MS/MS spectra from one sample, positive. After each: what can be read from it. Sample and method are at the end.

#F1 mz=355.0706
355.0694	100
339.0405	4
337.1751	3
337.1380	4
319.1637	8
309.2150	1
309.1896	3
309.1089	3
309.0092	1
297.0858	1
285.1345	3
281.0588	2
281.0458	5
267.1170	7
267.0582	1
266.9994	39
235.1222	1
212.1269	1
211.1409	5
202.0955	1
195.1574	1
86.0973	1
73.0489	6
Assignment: Likely siloxane background ion. This scan alone may not settle the call. RT = 12.0 min

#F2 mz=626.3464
550.2466	6
519.2559	6
456.2488	53
381.2068	22	C13H29N6O7+
339.2019	15
325.1655	10
294.1917	14
286.1697	14	C8H24N5O6+
270.1415	100	C7H20N5O6+
258.1410	9	C6H20N5O6+
183.1433	7
173.0923	11	C7H13N2O3+
159.0745	7
155.0793	10
116.0785	3
Assignment: Tentative composition C28H48N7O9+. This scan alone may not settle the call. RT = 12.0 min

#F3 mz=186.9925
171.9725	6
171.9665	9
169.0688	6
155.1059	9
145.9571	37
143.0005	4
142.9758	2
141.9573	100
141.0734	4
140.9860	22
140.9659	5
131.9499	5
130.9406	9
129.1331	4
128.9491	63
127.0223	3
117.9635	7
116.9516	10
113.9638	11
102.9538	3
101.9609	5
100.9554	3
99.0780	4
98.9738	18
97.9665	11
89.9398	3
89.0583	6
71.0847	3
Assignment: Likely inorganic or metal-containing ion. RT = 12.0 min

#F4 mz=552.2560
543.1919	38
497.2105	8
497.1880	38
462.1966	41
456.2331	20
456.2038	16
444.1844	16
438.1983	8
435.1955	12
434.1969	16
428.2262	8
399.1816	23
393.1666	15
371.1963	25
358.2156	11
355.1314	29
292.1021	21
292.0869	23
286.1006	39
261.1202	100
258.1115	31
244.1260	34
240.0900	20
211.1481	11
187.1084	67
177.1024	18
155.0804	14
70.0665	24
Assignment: Low-mass fragments fit 70.0665 C4H8N+. Often a marker: 70.0665 (proline immonium); isomers are possible. RT = 12.2 min

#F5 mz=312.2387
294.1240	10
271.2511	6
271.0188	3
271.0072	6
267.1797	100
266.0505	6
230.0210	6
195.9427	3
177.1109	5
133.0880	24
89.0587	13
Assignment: Precursor loses C2H7N to 267.1797. Low-mass fragments fit 89.0587 C4H9O2+. RT = 12.3 min

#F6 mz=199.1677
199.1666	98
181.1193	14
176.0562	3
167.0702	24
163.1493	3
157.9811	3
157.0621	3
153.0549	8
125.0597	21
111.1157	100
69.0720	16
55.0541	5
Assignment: Low-mass fragments fit 111.1157 C8H15+. Candidate ion formulas, none certain: C12H23O2+ (38% of fragment height). RT = 12.4 min

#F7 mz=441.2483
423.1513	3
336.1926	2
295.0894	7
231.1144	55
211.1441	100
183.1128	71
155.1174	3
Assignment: Candidate ion formulas, none certain: C24H33N4O4+ (83% of fragment height). RT = 12.4 min

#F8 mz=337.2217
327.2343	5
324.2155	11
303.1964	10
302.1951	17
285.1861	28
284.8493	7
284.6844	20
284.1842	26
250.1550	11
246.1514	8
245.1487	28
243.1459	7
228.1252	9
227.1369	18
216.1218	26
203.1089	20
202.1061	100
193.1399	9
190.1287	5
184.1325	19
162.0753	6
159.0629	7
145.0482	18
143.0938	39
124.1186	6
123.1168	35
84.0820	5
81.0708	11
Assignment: Low-mass fragments fit 123.1168 C9H15+, 84.0820 C5H10N+, 81.0708 C6H9+. RT = 12.5 min

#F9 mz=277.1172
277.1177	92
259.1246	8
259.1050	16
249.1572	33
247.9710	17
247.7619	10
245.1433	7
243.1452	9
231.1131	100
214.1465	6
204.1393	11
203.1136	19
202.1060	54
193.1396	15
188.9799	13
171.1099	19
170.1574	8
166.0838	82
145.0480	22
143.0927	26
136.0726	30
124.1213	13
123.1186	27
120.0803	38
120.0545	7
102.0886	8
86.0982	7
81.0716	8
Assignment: Ion C14H17N2O4+, likely [M+H]+ of C14H16N2O4; structure open. RT = 12.6 min

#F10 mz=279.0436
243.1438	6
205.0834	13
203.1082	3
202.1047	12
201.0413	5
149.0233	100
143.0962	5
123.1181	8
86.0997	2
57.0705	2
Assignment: Candidate ion formulas, none certain: C12H11N2O4S+ (37% of fragment height). RT = 12.6 min

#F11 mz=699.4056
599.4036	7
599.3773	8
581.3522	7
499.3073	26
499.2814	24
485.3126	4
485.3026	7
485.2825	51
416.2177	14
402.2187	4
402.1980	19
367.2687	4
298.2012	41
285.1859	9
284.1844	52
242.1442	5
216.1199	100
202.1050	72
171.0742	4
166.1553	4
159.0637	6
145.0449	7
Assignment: Candidate ion formulas, none certain: C42H53F2N4O3+ (100% of fragment height). RT = 12.6 min

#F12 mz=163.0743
163.0744	100	precursor
145.0611	6
135.0790	2
135.0676	1
135.0433	12	C8H7O2+ (loss of C2H4)
131.0522	1
121.0656	2	C8H9O+ (loss of C2H2O)
119.0851	4	C9H11+ (loss of CO2)
117.0685	6	C9H9+ (loss of CH2O2)
117.0396	1
105.0292	1
91.0534	6	C7H7+ (loss of C3H4O2)
89.0599	1
Assignment: Ion C10H11O2+, likely [M+H]+ of C10H10O2; structure open. RT = 12.7 min

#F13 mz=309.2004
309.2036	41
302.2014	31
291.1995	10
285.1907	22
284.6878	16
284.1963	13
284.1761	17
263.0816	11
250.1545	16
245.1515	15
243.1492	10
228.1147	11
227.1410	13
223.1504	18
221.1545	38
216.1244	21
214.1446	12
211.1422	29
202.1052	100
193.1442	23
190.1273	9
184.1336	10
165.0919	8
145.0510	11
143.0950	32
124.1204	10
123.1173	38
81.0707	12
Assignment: Low-mass fragments fit 123.1173 C9H15+, 81.0707 C6H9+. RT = 12.7 min

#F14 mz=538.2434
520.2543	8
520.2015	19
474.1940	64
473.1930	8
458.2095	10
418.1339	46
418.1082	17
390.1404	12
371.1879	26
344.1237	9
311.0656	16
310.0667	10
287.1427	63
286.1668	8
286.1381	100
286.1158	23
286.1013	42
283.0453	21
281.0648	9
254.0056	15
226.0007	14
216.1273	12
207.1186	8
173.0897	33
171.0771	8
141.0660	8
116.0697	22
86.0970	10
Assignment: Low-mass fragments fit 116.0697 C5H10NO2+, 86.0970 C5H12N+. RT = 12.7 min

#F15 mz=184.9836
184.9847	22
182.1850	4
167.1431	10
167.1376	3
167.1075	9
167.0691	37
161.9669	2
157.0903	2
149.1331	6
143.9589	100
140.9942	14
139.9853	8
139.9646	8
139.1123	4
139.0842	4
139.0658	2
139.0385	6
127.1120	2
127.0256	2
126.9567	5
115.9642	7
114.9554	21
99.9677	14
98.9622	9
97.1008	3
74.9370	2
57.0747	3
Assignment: Likely inorganic or metal-containing ion. RT = 12.7 min

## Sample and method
Acquired on: TripleTOF 5600
Sample: method: TripleTOF 5600+ positive, Phenyl-Hexyl nanoLC; run type: pooled QC
Project: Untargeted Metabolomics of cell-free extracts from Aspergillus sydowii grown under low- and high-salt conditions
Tags: untargeted metabolomics, exometabolome, aspergillus
MassIVE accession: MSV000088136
